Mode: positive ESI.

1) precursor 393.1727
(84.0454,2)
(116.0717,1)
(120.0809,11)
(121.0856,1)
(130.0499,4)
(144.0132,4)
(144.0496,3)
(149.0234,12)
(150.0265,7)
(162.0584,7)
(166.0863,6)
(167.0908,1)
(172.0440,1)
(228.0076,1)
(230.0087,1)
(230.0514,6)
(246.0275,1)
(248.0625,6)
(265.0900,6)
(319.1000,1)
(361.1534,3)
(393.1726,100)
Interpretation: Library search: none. No formula scored well. Small ions: 130.0499 C5H8NO3+, 120.0809 C8H10N+. Commonly read as 120.0809 (phenylalanine immonium), though other structures fit. Retention time: 0.6 min.

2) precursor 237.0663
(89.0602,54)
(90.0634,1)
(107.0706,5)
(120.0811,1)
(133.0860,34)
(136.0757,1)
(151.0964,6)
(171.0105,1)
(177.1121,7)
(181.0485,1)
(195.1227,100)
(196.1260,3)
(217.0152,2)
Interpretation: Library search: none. No formula scored well. Retention time: 0.7 min.

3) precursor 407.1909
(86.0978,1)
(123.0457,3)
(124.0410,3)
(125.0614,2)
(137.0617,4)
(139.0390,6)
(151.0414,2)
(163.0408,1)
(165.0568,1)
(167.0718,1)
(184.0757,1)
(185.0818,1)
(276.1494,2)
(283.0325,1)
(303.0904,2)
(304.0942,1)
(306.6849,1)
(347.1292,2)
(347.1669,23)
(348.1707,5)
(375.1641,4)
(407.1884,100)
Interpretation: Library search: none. No formula scored well. Losses from the precursor: CH4O to 375.1641. Small ions: 139.0390 C7H7O3+. Retention time: 1.7 min.

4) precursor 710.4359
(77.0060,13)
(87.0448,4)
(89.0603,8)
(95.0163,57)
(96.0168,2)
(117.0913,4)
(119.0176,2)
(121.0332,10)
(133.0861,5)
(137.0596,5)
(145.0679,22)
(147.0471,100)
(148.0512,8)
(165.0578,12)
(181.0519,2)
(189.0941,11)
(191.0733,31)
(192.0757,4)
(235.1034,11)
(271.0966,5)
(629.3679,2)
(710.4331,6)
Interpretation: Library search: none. No formula scored well. Small ions: 133.0861 C6H13O3+, 89.0603 C4H9O2+. Retention time: 2.8 min.

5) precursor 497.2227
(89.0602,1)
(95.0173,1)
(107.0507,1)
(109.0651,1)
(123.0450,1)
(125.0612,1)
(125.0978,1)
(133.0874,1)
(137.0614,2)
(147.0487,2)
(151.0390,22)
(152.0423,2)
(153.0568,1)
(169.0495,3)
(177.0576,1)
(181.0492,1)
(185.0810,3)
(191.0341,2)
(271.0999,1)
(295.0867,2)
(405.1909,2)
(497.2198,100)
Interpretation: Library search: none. No formula scored well. Small ions: 109.0651 C7H9O+, 89.0602 C4H9O2+. Retention time: 3.1 min.

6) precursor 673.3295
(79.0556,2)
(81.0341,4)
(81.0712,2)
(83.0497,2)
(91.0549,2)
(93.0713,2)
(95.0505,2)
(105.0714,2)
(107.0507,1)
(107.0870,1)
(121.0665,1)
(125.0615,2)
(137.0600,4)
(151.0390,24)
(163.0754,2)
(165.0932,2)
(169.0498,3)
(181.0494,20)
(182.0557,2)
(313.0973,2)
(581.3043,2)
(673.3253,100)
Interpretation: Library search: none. No formula scored well. Small ions: 91.0549 C7H7+, 83.0497 C5H7O+, 81.0341 C5H5O+. Retention time: 3.3 min.

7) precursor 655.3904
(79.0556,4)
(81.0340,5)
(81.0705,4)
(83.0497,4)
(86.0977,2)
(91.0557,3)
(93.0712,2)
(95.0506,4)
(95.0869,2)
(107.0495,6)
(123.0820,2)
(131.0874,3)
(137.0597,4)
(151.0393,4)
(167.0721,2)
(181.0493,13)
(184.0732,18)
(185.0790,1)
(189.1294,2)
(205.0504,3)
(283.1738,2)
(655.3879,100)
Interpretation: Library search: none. No formula scored well. Small ions: 107.0495 C7H7O+, 83.0497 C5H7O+, 81.0705 C6H9+, 81.0340 C5H5O+. Retention time: 3.3 min.

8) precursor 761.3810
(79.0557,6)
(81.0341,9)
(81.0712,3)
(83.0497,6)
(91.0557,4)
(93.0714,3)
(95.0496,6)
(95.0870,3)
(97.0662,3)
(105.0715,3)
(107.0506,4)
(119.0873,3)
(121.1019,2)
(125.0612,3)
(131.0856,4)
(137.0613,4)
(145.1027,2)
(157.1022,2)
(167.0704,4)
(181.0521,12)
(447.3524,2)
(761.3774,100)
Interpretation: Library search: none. No formula scored well. Small ions: 131.0856 C10H11+, 121.1019 C9H13+, 95.0496 C6H7O+, 83.0497 C5H7O+, 81.0341 C5H5O+. Retention time: 3.3 min.

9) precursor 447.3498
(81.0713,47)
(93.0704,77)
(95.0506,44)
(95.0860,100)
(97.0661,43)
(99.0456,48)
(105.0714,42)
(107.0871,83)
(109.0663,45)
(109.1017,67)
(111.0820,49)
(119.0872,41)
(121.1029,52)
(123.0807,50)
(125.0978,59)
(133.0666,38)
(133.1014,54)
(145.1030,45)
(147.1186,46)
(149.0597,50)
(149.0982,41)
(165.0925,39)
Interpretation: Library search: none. No formula scored well. Small ions: 133.1014 C10H13+, 123.0807 C8H11O+, 109.1017 C8H13+, 95.0860 C7H11+, 93.0704 C7H9+. Retention time: 5.0 min.

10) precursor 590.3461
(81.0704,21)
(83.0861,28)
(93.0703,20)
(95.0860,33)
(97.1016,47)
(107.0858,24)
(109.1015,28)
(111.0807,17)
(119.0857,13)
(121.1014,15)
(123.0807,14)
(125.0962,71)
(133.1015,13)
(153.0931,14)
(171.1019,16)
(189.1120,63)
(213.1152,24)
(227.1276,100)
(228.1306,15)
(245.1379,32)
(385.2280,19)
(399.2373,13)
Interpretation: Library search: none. No formula scored well. Small ions: 125.0962 C8H13O+, 109.1015 C8H13+, 107.0858 C8H11+, 97.1016 C7H13+, 95.0860 C7H11+, 93.0703 C7H9+, 83.0861 C6H11+, 81.0704 C6H9+. Retention time: 5.0 min.

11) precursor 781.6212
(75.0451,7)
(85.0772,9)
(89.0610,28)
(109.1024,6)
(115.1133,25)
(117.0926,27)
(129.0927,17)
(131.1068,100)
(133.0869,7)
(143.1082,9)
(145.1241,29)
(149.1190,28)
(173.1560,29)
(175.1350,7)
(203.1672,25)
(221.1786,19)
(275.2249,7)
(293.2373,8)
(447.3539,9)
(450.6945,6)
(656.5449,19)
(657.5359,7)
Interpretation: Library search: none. No formula scored well. Small ions: 133.0869 C6H13O3+, 131.1068 C7H15O2+. Retention time: 6.1 min.

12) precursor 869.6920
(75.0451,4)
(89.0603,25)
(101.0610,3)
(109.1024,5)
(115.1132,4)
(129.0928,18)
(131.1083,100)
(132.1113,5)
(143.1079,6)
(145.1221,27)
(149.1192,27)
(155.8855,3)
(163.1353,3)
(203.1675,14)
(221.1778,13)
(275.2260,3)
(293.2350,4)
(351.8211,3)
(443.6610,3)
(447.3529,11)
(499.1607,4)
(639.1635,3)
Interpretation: Best ion formula, uncertain: C47H97O13+. Another ion of the same compound would help confirm this. Much of the strong signal is not assigned to this ion. Retention time: 6.7 min.

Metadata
Listed for the study as a whole: Homo sapiens, environmental samples
MS platform: Orbitrap (Q-Exactive)
Study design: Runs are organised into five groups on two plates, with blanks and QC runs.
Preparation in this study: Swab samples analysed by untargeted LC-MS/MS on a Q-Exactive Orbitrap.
Material: swab
